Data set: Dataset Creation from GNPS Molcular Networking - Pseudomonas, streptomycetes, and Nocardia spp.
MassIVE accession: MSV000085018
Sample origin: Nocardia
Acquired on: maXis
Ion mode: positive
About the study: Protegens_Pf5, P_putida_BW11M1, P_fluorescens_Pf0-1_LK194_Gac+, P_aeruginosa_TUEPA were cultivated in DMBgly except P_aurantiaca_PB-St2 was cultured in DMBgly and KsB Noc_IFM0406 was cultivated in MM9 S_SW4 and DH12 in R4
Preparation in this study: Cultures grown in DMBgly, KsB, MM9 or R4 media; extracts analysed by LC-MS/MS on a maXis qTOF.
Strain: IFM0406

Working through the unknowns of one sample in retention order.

{"id": "S1", "precursor_mz": 353.2676, "retention_time_s": 905, "data": [[109.101, 66, "C8H13+"], [119.085, 125, "C9H11+"], [121.102, 151, "C9H13+"], [123.117, 152, "C9H15+"], [133.101, 219, "C10H13+"], [135.117, 105, "C10H15+"], [137.096, 46, "C9H13O+"], [137.133, 95, "C10H17+"], [147.117, 202, "C11H15+"], [149.133, 110, "C11H17+"], [151.113, 39, "C10H15O+"], [151.148, 47, "C11H19+"], [154.159, 59], [161.133, 253, "C12H17+ loss of C9H20O4"], [163.149, 149, "C12H19+ loss of C9H18O4"], [165.164, 32, "C12H21+ loss of C9H16O4"], [175.148, 130, "C13H19+ loss of C8H18O4"], [177.165, 49, "C13H21+ loss of C8H16O4"], [179.179, 38, "C13H23+ loss of C8H14O4"], [182.118, 37], [189.164, 44, "C14H21+ loss of C7H16O4"], [236.238, 131], [245.227, 260, "C18H29+ loss of C3H8O4"], [246.231, 39], [256.940, 45], [262.217, 34], [263.237, 172, "C18H31O+ loss of C3H6O3"], [264.236, 50], [278.929, 48], [280.300, 52], [309.174, 54], [319.211, 33], [335.304, 37], [337.274, 34], [351.251, 429], [353.267, 999, "C21H37O4+ (precursor)"]]}
Call: Best ion formula, uncertain: C21H37O4+. (p = 0.82)

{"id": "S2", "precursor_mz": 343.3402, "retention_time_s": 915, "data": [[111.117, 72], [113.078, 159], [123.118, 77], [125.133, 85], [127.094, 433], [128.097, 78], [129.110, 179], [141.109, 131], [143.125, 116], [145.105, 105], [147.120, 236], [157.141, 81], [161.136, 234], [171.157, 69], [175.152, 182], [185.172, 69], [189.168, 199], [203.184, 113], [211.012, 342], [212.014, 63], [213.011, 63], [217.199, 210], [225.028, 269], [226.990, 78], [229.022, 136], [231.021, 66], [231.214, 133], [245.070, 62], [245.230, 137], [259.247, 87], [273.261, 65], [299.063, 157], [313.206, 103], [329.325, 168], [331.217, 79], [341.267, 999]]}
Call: Fragments with one fitting formula: 125.133 C9H17+, 123.118 C9H15+, 111.117 C8H15+. No confident formula. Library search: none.

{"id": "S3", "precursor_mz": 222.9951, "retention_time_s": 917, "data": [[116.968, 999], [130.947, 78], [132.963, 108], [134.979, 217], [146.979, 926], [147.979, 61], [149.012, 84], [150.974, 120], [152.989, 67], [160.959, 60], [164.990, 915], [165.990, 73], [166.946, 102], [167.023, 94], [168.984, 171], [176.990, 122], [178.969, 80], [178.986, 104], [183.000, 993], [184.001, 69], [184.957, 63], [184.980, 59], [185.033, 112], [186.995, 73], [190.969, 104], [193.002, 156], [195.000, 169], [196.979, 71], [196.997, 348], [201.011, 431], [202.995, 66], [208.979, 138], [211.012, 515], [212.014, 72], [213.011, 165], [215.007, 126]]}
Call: Likely calcium adduct ion: CaC5H11O5S+. (p = 0.85)

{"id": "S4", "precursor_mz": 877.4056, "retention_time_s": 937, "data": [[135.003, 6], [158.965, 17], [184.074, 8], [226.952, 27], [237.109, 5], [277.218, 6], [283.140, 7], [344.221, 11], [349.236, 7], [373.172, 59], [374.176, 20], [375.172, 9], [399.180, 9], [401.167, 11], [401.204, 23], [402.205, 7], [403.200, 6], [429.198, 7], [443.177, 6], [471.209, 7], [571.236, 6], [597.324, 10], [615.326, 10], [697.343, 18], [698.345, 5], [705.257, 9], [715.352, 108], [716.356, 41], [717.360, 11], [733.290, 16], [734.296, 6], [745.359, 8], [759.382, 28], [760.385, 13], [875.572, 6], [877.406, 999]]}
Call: Losses from the precursor: C6H10O5 to 715.352, C6H12O6 to 697.343. No confident formula. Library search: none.

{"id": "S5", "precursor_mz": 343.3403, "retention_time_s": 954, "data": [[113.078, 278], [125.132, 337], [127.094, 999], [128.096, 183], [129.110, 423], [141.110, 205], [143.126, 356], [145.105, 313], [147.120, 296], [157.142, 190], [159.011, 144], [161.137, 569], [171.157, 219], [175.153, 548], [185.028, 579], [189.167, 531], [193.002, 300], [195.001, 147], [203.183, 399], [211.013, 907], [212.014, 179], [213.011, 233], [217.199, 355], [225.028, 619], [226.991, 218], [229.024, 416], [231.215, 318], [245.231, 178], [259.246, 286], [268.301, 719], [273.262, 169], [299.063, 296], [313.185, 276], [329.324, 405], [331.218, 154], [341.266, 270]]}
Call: Fragments with one fitting formula: 125.132 C9H17+. No confident formula. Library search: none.

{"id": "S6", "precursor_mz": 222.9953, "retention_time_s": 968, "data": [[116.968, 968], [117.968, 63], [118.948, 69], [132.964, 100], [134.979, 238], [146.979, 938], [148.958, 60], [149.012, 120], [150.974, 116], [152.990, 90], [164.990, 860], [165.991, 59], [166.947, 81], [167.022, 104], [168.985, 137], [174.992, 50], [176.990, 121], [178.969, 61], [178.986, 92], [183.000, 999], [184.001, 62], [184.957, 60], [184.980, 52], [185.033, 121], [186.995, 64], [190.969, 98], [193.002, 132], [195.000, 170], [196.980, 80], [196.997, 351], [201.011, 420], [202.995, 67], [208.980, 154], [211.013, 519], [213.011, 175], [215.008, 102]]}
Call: Likely calcium adduct ion: CaC5H11O5S+. (p = 0.85)

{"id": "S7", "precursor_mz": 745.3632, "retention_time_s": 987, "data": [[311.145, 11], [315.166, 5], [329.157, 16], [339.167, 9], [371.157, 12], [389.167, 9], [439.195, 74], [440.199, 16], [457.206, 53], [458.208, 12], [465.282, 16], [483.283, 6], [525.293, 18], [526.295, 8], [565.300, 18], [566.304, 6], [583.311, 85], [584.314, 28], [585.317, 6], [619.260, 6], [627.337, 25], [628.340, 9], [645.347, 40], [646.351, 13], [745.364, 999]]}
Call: Losses from the precursor: C6H10O5 to 583.311, C6H12O6 to 565.300. No confident formula. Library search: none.

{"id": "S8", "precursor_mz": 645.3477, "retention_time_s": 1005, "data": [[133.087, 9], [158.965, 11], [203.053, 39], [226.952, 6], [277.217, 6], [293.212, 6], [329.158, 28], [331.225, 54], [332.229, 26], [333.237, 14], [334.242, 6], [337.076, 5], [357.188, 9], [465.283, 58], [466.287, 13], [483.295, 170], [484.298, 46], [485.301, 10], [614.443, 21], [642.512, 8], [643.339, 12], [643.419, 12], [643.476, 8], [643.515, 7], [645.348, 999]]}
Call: Losses from the precursor: C6H10O5 to 483.295, C6H12O6 to 465.283. Fragments with one fitting formula: 133.087 C6H13O3+. No confident formula. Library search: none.

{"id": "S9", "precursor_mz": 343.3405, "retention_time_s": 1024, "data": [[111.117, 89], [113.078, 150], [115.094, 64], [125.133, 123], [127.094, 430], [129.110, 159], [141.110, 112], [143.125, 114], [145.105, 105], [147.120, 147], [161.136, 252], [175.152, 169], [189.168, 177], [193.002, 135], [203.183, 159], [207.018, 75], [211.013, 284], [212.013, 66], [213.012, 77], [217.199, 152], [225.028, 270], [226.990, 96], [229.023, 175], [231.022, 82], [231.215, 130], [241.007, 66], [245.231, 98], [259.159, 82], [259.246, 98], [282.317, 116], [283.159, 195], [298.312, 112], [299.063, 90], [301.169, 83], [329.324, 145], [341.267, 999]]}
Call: Fragments with one fitting formula: 125.133 C9H17+, 111.117 C8H15+. No confident formula. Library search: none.

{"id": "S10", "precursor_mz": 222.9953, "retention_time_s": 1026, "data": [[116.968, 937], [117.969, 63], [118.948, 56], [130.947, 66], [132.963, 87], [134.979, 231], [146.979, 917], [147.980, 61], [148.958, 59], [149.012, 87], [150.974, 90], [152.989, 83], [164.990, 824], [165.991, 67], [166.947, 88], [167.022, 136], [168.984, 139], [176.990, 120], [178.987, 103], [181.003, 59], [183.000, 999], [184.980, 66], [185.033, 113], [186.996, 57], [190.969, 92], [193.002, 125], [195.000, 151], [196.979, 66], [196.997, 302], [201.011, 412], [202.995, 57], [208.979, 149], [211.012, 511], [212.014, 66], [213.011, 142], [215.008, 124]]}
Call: Likely calcium adduct ion: CaC5H11O5S+. (p = 0.85)

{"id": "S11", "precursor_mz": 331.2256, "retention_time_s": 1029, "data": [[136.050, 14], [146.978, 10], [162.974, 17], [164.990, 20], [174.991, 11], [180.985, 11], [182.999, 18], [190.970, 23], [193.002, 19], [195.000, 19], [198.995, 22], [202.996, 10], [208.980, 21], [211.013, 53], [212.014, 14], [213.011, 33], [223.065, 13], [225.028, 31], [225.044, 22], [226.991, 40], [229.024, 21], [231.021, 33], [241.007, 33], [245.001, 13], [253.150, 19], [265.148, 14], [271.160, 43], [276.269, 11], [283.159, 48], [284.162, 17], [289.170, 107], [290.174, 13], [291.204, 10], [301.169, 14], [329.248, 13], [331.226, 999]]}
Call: Ion formula C19H32NaO3+; adduct and structure open. This ion alone may not settle the call.

{"id": "S12", "precursor_mz": 309.2428, "retention_time_s": 1031, "data": [[117.070, 90, "C9H9+ loss of C10H24O3"], [119.086, 185, "C9H11+ loss of C10H22O3"], [121.102, 187, "C9H13+ loss of C10H20O3"], [127.112, 69, "C8H15O+ loss of C11H18O2"], [129.070, 84, "C10H9+ loss of C9H24O3"], [131.086, 105, "C10H11+ loss of C9H22O3"], [133.101, 213, "C10H13+ loss of C9H20O3"], [135.117, 290, "C10H15+ loss of C9H18O3"], [137.096, 115, "C9H13O+ loss of C10H20O2"], [139.112, 63, "C9H15O+ loss of C10H18O2"], [143.086, 109, "C11H11+ loss of C8H22O3"], [145.102, 145, "C11H13+ loss of C8H20O3"], [147.117, 240, "C11H15+ loss of C8H18O3"], [149.133, 131, "C11H17+ loss of C8H16O3"], [151.112, 999, "C10H15O+ loss of C9H18O2"], [152.115, 118], [153.128, 182, "C10H17O+ loss of C9H16O2"], [157.102, 60, "C12H13+ loss of C7H20O3"], [159.117, 74, "C12H15+ loss of C7H18O3"], [161.133, 393, "C12H17+ loss of C7H16O3"], [163.112, 376, "C11H15O+ loss of C8H18O2"], [163.149, 62, "C12H19+ loss of C7H14O3"], [165.128, 104, "C11H17O+ loss of C8H16O2"], [171.118, 128], [173.133, 63], [175.149, 76, "C13H19+ loss of C6H14O3"], [179.144, 424, "C12H19O+ loss of C7H14O2"], [180.147, 63], [185.134, 94], [189.129, 75], [199.149, 58], [241.196, 66, "C18H25+ loss of CH8O3"], [265.148, 82], [277.217, 332, "C18H29O2+ loss of CH4O"], [278.221, 67], [283.159, 314]]}
Call: Ion C19H33O3+, likely [M+H]+ of C19H32O3; structure open. (p = 0.75)

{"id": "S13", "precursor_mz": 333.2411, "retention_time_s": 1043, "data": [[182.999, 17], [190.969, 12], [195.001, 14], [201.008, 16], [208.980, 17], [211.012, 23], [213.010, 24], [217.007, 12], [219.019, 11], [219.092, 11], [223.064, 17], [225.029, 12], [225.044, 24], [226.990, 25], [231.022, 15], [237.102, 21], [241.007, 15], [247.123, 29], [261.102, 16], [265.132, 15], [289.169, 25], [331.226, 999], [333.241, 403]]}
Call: Likely calcium adduct ion: CaC15H37N2O3+. (p = 0.56)

{"id": "S14", "precursor_mz": 293.2485, "retention_time_s": 1047, "data": [[107.085, 107, "C8H11+ loss of C11H22O2"], [109.101, 468, "C8H13+ loss of C11H20O2"], [117.070, 187, "C9H9+ loss of C10H24O2"], [119.086, 458, "C9H11+ loss of C10H22O2"], [121.101, 890, "C9H13+ loss of C10H20O2"], [123.081, 142, "C8H11O+ loss of C11H22O"], [123.117, 622, "C9H15+ loss of C10H18O2"], [131.086, 975, "C10H11+ loss of C9H22O2"], [132.089, 111], [133.102, 584, "C10H13+ loss of C9H20O2"], [135.081, 147, "C9H11O+ loss of C10H22O"], [135.117, 999, "C10H15+ loss of C9H18O2"], [136.121, 137], [137.096, 175, "C9H13O+ loss of C10H20O"], [137.132, 471, "C10H17+ loss of C9H16O2"], [145.102, 579, "C11H13+ loss of C8H20O2"], [147.117, 348, "C11H15+ loss of C8H18O2"], [149.096, 283, "C10H13O+ loss of C9H20O"], [149.132, 698, "C11H17+ loss of C8H16O2"], [150.136, 112], [151.149, 181, "C11H19+ loss of C8H14O2"], [159.117, 623, "C12H15+ loss of C7H18O2"], [161.060, 303], [161.133, 293, "C12H17+ loss of C7H16O2"], [163.112, 240, "C11H15O+ loss of C8H18O"], [163.149, 372, "C12H19+ loss of C7H14O2"], [173.133, 746], [174.137, 102], [177.128, 317, "C12H17O+ loss of C7H16O"], [177.164, 123, "C13H21+ loss of C6H12O2"], [187.149, 408], [191.143, 147, "C13H19O+ loss of C6H14O"], [205.159, 107, "C14H21O+ loss of C5H12O"], [219.211, 89, "C16H27+ loss of C3H6O2"], [243.211, 198, "C18H27+ loss of CH6O2"], [261.223, 190, "C18H29O+ loss of CH4O"]]}
Call: Tentatively the lipid FA 18:3 methyl ester (C19H32O2, [M+H]+). (p = 0.53)

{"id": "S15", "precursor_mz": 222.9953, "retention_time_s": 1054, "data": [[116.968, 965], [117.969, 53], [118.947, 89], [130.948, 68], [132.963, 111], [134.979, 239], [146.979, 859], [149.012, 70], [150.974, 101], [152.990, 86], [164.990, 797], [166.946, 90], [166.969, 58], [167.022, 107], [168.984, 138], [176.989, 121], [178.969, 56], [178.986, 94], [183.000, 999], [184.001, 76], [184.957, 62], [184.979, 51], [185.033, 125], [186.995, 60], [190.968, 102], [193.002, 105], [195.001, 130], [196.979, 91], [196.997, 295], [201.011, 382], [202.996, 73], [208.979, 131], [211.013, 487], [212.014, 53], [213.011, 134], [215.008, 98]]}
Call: Likely calcium adduct ion: CaC5H11O5S+. (p = 0.85)

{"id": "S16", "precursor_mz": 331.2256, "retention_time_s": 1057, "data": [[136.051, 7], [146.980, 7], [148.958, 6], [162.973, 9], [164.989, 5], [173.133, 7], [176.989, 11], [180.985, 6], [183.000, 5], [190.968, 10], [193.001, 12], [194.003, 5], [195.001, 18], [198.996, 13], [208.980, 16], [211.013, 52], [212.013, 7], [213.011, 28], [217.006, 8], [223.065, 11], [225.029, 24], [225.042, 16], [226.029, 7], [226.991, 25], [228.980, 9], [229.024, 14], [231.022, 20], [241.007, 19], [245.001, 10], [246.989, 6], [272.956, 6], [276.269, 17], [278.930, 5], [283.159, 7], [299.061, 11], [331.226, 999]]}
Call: Best ion formula, uncertain: C19H32NaO3+. This ion alone may not settle the call.
